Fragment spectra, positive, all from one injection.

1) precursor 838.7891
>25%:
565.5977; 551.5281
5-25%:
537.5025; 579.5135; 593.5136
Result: The ion is C52H104NO6+. Retention 28.3 min.

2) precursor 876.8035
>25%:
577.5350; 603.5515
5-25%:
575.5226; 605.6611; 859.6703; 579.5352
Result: Tentative composition C55H106NO6+. A better scan would help confirm this. Retention 28.3 min.

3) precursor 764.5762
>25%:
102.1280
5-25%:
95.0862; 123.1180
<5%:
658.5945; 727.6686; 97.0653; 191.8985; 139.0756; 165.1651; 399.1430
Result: By mass alone: 123.1180 C9H15+, 102.1280 C6H16N+, 95.0862 C7H11+. Retention 28.5 min.

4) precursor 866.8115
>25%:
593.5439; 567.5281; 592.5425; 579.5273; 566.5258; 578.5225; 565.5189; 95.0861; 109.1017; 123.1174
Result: Tentative composition C54H106NO6+. The selected precursor is its M+2 isotope peak. Retention 28.4 min.

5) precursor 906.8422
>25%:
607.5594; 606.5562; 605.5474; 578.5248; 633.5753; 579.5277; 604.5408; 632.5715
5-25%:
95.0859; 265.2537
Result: The ion is C57H110NO6+. The selected precursor is its M+2 isotope peak. Retention 28.6 min.

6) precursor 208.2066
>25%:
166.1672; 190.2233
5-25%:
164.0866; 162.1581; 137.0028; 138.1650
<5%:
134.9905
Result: Tentative composition C14H26N+. Much of the strong signal is not assigned to this ion. Retention 28.4 min.

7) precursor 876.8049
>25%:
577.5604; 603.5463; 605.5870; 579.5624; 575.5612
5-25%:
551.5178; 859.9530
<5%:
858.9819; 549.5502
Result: Tentative composition C55H106NO6+. Estimated probability 0.78. Retention 28.4 min.
Peaks:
- m/z 605.5870 C40H77O3+
- m/z 577.5604 C38H73O3+

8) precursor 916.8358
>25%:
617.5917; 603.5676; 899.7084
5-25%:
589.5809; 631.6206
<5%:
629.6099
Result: Tentative composition C58H110NO6+. Retention 28.4 min.
Peaks:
- m/z 629.6099 C39H81O5+
- m/z 617.5917 C41H77O3+

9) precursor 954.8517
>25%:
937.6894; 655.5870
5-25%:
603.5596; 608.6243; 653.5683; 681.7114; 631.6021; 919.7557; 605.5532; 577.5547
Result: Tentative composition C61H112NO6+. Retention 28.4 min.

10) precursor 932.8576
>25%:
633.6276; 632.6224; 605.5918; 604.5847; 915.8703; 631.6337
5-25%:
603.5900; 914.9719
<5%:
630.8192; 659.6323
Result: The ion is C59H112NO6+. The selected precursor is its M+2 isotope peak. Retention 28.6 min.

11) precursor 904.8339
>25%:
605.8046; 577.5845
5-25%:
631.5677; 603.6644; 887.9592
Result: Tentative composition C57H110NO6+. Much of the strong signal is not assigned to this ion. Retention 28.5 min.

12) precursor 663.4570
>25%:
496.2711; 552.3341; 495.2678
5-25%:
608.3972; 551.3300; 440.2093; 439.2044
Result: Likely Tris(2,4-di-tert-butylphenyl)phosphate, CC(C)(C)c1ccc(OP(=O)(Oc2ccc(C(C)(C)C)cc2C(C)(C)C)Oc2ccc(C(C)(C)C)cc2C(C)(C)C)c(C(C)(C)C)c1 (C42H63O4P, [M+H]+). Retention 28.4 min.

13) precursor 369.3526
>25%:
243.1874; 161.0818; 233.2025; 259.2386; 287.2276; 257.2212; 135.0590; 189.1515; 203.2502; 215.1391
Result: The ion is C27H45+. A better scan would help confirm this. Much of the strong signal is not assigned to this ion. Retention 28.5 min.

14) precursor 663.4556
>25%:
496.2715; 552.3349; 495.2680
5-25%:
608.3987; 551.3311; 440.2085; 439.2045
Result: Likely Tris(2,4-di-tert-butylphenyl)phosphate, CC(C)(C)c1ccc(OP(=O)(Oc2ccc(C(C)(C)C)cc2C(C)(C)C)Oc2ccc(C(C)(C)C)cc2C(C)(C)C)c(C(C)(C)C)c1 (C42H63O4P, [M+H]+). Retention 28.6 min.

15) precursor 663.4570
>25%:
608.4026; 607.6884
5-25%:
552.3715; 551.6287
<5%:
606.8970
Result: [M+H]+ of C42H63O4P; best candidate, uncertain: Tris(2,4-di-tert-butylphenyl)phosphate, CC(C)(C)c1ccc(OP(=O)(Oc2ccc(C(C)(C)C)cc2C(C)(C)C)Oc2ccc(C(C)(C)C)cc2C(C)(C)C)c(C(C)(C)C)c1. A better scan would help confirm this. Estimated probability 0.61. Retention 28.4 min.
Peaks:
- m/z 608.4026 C38H57O4P+•
Structure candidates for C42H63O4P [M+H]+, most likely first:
- Tris(2,4-di-tert-butylphenyl)phosphate, CC(C)(C)c1ccc(OP(=O)(Oc2ccc(C(C)(C)C)cc2C(C)(C)C)Oc2ccc(C(C)(C)C)cc2C(C)(C)C)c(C(C)(C)C)c1 (0.61)
- none of these (0.39)

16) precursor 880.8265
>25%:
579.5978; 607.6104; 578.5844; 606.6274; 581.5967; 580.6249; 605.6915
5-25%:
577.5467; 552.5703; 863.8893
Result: Tentative composition C55H108NO6+. The selected precursor is its M+2 isotope peak. Retention 28.6 min.

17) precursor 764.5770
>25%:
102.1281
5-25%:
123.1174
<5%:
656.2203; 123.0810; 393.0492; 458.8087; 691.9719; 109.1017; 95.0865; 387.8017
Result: By mass alone: 123.1174 C9H15+, 102.1281 C6H16N+. Retention 28.4 min.

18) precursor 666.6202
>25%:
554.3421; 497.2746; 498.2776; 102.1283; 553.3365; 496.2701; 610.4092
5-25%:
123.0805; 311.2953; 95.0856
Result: Tentative composition C45H80NO2+. A better scan would help confirm this. Retention 28.6 min.

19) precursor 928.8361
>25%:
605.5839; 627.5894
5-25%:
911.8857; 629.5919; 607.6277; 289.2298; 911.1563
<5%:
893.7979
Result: Tentative composition C59H110NO6+. Retention 28.5 min.

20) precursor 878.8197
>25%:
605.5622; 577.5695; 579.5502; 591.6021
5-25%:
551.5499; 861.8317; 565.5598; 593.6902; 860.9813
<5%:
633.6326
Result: The ion is C55H108NO6+. Retention 28.6 min.

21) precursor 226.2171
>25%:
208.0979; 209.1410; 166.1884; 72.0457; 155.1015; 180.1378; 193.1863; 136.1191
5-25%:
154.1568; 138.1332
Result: Tentative composition C14H28NO+. A better scan would help confirm this. Much of the strong signal is not assigned to this ion. Retention 28.5 min.

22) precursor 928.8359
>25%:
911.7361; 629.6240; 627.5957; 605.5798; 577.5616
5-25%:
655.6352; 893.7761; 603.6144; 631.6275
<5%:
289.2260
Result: Tentative composition C59H110NO6+. Retention 28.4 min.

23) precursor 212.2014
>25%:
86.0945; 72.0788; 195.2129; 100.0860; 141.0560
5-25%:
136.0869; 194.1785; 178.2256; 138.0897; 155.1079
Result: Tentative composition C13H26NO+. Much of the strong signal is not assigned to this ion. Retention 28.6 min.

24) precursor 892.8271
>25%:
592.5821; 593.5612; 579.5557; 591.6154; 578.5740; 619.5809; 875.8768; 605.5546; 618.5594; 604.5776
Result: Tentative composition C56H108NO6+. The selected precursor is its M+2 isotope peak. Retention 28.4 min.

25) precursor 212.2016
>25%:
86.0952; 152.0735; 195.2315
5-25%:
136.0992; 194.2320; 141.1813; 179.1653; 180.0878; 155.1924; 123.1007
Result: Tentative composition C13H26NO+. Much of the strong signal is not assigned to this ion. Retention 28.4 min.

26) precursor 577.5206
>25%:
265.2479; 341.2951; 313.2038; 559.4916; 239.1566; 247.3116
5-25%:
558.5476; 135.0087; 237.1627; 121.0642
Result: Tentative composition C37H69O4+. Much of the strong signal is not assigned to this ion. Retention 28.3 min.

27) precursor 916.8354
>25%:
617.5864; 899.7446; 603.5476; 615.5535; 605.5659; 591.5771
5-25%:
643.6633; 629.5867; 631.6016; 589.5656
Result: Tentative composition C58H110NO6+. Retention 28.5 min.

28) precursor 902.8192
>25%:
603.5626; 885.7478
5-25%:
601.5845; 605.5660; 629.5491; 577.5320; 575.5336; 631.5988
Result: Tentative composition C57H108NO6+. Estimated probability 0.85. Retention 28.3 min.
Peaks:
- m/z 603.5626 C39H73NO3+•

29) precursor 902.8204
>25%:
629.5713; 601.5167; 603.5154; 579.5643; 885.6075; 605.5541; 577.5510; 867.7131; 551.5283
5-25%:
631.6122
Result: The ion is C57H108NO6+. Retention 28.4 min.

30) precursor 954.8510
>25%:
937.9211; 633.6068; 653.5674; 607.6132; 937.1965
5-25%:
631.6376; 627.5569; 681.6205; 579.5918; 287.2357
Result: The ion is C61H112NO6+. Retention 28.5 min.

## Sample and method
Organism or sample type: Homo sapiens
Instrument: LTQ Orbitrap Velos
This injection: material: cells; time: 24 h; treatment: SARS-CoV-2 infection (USA-WA1/2020); strain: HEK293T-ACE2
Dataset: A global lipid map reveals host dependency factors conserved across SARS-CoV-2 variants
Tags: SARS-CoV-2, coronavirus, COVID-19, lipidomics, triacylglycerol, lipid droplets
